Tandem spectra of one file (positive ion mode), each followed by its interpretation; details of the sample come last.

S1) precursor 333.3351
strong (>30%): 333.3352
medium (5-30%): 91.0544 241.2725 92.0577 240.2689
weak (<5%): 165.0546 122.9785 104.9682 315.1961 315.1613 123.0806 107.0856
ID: Tentatively Benzyl-dimethyl-tetradecylammonium, CCCCCCCCCCCCCC[N+](C)(C)Cc1ccccc1 or a related isomer (C23H42N, [M]+). Likely class: Benzene and substituted derivatives. What was isolated is the M+1 isotope of that ion. (p = 0.59). RT 587 s.

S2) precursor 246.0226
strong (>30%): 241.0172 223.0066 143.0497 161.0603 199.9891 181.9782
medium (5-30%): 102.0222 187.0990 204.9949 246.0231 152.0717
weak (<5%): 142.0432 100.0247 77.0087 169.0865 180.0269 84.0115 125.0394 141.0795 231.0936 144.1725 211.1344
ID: Reads as calcium adduct ion (CaC6H12N3O3S+). (p = 0.53). RT 51 s.

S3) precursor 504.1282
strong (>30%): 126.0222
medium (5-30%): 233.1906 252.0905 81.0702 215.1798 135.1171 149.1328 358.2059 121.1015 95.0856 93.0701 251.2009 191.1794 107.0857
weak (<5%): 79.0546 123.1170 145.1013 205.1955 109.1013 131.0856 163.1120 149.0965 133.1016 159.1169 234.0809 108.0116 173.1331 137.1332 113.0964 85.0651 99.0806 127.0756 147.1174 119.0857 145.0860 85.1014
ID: Candidate ion formulas, none certain: C19H26N3O11S+ (92% of fragment height). Fragments with one fitting formula: 149.1328 C11H17+, 135.1171 C10H15+, 121.1015 C9H13+, 107.0857 C8H11+, 95.0856 C7H11+, 93.0701 C7H9+, 81.0702 C6H9+. RT 457 s.

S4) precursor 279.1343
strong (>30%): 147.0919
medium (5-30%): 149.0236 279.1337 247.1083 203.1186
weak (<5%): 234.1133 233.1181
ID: [M+H]+ of C14H18N2O4, probably alpha-ribazole, Cc1cc2ncn(C3OC(CO)C(O)C3O)c2cc1C. Likely class: Nucleoside and nucleotide analogues. (p = 0.78). RT 198 s.
Possible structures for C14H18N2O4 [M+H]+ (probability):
- alpha-ribazole, Cc1cc2ncn(C3OC(CO)C(O)C3O)c2cc1C (0.78)
- other (0.22)
Fragment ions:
- 147.0919: C9H11N2+ from *n1cnc2cc(C)c(C)cc21
- 149.0236: C8H5O3+
- 203.1186: C12H15N2O+ (C2H4O3 lost)
- 247.1083: C13H15N2O3+ (CH4O lost)
- 279.1337: precursor

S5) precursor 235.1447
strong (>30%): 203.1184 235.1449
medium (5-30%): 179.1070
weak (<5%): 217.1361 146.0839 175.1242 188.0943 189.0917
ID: C13H19N2O2+; most likely C13H18N2O2 as [M+H]+. No structure assigned. (p = 0.73). RT 218 s.
Fragment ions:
- 179.1070: C11H15O2+ (C2H4N2 lost)
- 203.1184: C12H15N2O+ (CH4O lost)
- 235.1449: precursor

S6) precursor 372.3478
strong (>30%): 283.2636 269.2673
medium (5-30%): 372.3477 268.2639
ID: Best ion formula, uncertain: C22H46NO3+. (p = 0.87). RT 579 s.
Possible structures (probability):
- 3-hydroxybutyl (Z)-octadec-9-enoate, CCCCCCCCC=CCCCCCCCC(=O)OCCC(C)O as [M+NH4]+ (0.17)
- 2-hexadecanoyloxyethyl-(2-hydroxyethyl)-dimethylazanium, CCCCCCCCCCCCCCCC(=O)OCC[N+](C)(C)CCO as [M]+ (0.06)
- 2-hydroxybutyl (Z)-octadec-9-enoate, CCCCCCCCC=CCCCCCCCC(=O)OCC(O)CC as [M+NH4]+ (0.05)
- other (0.72)
Fragment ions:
- 268.2639: C17H34NO+
- 283.2636: C18H35O2+ (C4H11NO lost)
- 372.3477: precursor

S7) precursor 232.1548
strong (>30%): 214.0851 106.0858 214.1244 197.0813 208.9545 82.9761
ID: Best ion formula, uncertain: C11H22NO4+. This scan alone may not settle the call. RT 188 s.

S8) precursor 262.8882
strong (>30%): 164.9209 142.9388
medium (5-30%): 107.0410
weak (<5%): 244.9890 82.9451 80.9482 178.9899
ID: Reads as inorganic or metal-containing ion. (p = 0.80). RT 44 s.

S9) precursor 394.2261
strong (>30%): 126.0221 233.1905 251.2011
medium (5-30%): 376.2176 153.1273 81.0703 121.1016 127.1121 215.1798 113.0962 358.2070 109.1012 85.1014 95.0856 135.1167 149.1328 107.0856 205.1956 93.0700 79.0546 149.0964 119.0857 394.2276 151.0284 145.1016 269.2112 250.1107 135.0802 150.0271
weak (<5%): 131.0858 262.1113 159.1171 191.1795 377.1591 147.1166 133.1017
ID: C18H36NO6S+; most likely C18H35NO6S as [M+H]+. No structure assigned. (p = 0.78). RT 400 s.
Possible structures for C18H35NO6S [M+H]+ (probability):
- O=C(CCCCCCCCO)CCCCCCC(=O)NCCS(=O)(=O)O (in silico) (0.09)
- O=C(CCCCCCO)CCCCCCCCC(=O)NCCS(=O)(=O)O (in silico) (0.08)
- O=C(O)CCCCCCCCCCCCCCC(=O)NCCS(=O)(=O)O (in silico) (0.03)
- other (0.80)
Fragment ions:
- 79.0546: C6H7+
- 81.0703: C6H9+
- 85.1014: C6H13+
- 93.0700: C7H9+
- 95.0856: C7H11+
- 107.0856: C8H11+
- 109.1012: C8H13+
- 113.0962: C7H13O+
- 119.0857: C9H11+
- 121.1016: C9H13+
- 126.0221: C2H8NO3S+
- 127.1121: C8H15O+
- 131.0858: C10H11+
- 135.0802: C9H11O+
- 135.1167: C10H15+
- 145.1016: C11H13+
- 149.0964: C10H13O+
- 149.1328: C11H17+
- 153.1273: C10H17O+
- 159.1171: C12H15+
- 191.1795: C14H23+
- 205.1956: C15H25+
- 215.1798: C16H23+
- 233.1905: C16H25O+
- 250.1107: C10H20NO4S+
- 251.2011: C16H27O2+
- 262.1113: C11H20NO4S+
- 269.2112: C16H29O3+
- 394.2276: precursor

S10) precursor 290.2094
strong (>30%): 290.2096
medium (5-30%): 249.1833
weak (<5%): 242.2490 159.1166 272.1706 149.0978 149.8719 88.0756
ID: C16H29NNaO2+; most likely C16H29NO2 as [M+Na]+. No structure assigned. This ion alone may not settle the call. (p = 0.80). RT 580 s.
Fragment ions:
- 88.0756: C4H10NO+
- 159.1166: C12H15+
- 249.1833: C14H26NaO2+ (C2H3N lost)
- 290.2096: precursor

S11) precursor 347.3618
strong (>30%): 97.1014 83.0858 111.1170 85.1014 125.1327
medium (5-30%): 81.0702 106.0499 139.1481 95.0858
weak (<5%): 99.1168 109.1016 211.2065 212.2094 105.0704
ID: Fragments with one fitting formula: 139.1481 C10H19+, 125.1327 C9H17+, 111.1170 C8H15+, 106.0499 C3H8NO3+, 97.1014 C7H13+, 95.0858 C7H11+, 85.1014 C6H13+, 83.0858 C6H11+, 81.0702 C6H9+. RT 609 s.

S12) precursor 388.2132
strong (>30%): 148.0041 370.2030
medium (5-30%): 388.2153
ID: Best ion formula, uncertain: C17H35NNaO5S+. Likely class: Fatty Acyls. (p = 0.78). RT 479 s.
Fragment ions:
- 370.2030: C17H33NNaO4S+ (H2O lost)
- 388.2153: precursor

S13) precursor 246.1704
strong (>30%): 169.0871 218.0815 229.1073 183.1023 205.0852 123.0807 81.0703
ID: Best ion formula, uncertain: C12H24NO4+. (p = 0.85). RT 263 s.
Fragment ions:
- 81.0703: C6H9+
- 123.0807: C8H11O+
- 169.0871: C9H13O3+ (C3H11NO lost)
- 183.1023: C10H15O3+ (C2H9NO lost)

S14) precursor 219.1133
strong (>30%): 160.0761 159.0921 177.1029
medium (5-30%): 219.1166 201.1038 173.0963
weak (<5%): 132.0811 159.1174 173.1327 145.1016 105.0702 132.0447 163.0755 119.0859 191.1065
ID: Tentatively N-Acetylserotonin, CC(=O)NCCc1c[nH]c2ccc(O)cc12 or a related isomer (C12H14N2O2, [M+H]+). Likely class: Indoles and derivatives. (p = 0.53). RT 238 s.
Possible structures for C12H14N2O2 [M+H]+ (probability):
- N-Acetylserotonin, CC(=O)NCCc1c[nH]c2ccc(O)cc12 (0.10)
- N-[2-(2-oxo-1,3-dihydroindol-3-yl)ethyl]acetamide, CC(=O)NCCC1C(=O)Nc2ccccc21 (0.09)
- 1-acetyl-1,2,3,3a,8,8ahexahydropyrrolo[2,3-b]indol-3a-ol, CC(=O)N1CCC2(O)c3ccccc3NC12 (0.04)
- other (0.77)
Fragment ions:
- 132.0811: C9H10N+ (C3H5NO2 lost)
- 159.0921: C10H11N2+ (C2H4O2 lost)
- 160.0761: C10H10NO+ (C2H5NO lost)
- 177.1029: C10H13N2O+ (C2H2O lost)

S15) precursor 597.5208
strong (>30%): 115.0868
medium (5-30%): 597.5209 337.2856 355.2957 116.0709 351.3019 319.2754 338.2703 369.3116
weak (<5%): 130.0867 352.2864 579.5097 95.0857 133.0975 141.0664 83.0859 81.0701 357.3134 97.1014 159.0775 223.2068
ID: C35H69N2O5+; most likely C35H68N2O5 as [M+H]+. No structure assigned. Likely class: Carboxylic acids and derivatives. (p = 0.97). RT 628 s.
Possible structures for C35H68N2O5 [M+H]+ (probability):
- CCCCCCCCCCCCC(CC(=O)NC(CCCN)C(=O)O)OC(=O)CCCCCCCCCCCC(C)C (in silico) (0.10)
- CC(C)CCCCCCCCCCCC(=O)OC(CCCCCCCCCC(C)C)CC(=O)NC(CCCN)C(=O)O (in silico) (0.05)
- CCCCCCCCCCCCCCC(=O)OC(CCCCCCC)CCCCCCC(=O)NC(CCCN)C(=O)O (0.03)
- 5-amino-2-(9-undecanoyloxynonadecanoylamino)pentanoic acid, CCCCCCCCCCC(=O)OC(CCCCCCCCCC)CCCCCCCC(=O)NC(CCCN)C(=O)O (0.03)
- other (0.79)
Fragment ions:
- 115.0868: C5H11N2O+
- 116.0709: C5H10NO2+
- 130.0867: C6H12NO2+
- 319.2754: C20H35N2O+
- 337.2856: C20H37N2O2+
- 338.2703: C20H36NO3+
- 351.3019: C21H39N2O2+
- 355.2957: C20H39N2O3+
- 369.3116: C21H41N2O3+
- 579.5097: C35H67N2O4+ (H2O lost)
- 597.5209: precursor

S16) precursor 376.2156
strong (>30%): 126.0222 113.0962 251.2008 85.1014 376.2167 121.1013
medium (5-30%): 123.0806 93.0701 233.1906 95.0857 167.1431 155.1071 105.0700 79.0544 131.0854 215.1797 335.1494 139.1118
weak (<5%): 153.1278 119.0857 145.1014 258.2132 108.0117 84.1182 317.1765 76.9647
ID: A weak lead: FA 16:2;O amide of taurine, C18H33NO5S, [M+H]+. (p = 0.56). RT 413 s.
Fragment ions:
- 79.0544: C6H7+
- 85.1014: C6H13+
- 93.0701: C7H9+
- 95.0857: C7H11+
- 105.0700: C8H9+
- 113.0962: C7H13O+
- 119.0857: C9H11+
- 121.1013: C9H13+
- 123.0806: C8H11O+
- 126.0222: C2H8NO3S+
- 131.0854: C10H11+
- 139.1118: C9H15O+
- 145.1014: C11H13+
- 153.1278: C10H17O+
- 155.1071: C9H15O2+
- 167.1431: C11H19O+
- 215.1797: C16H23+
- 233.1906: C16H25O+
- 251.2008: C16H27O2+
- 376.2167: precursor

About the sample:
Source given for the study: environmental samples
Acquired on: Q Exactive
Material: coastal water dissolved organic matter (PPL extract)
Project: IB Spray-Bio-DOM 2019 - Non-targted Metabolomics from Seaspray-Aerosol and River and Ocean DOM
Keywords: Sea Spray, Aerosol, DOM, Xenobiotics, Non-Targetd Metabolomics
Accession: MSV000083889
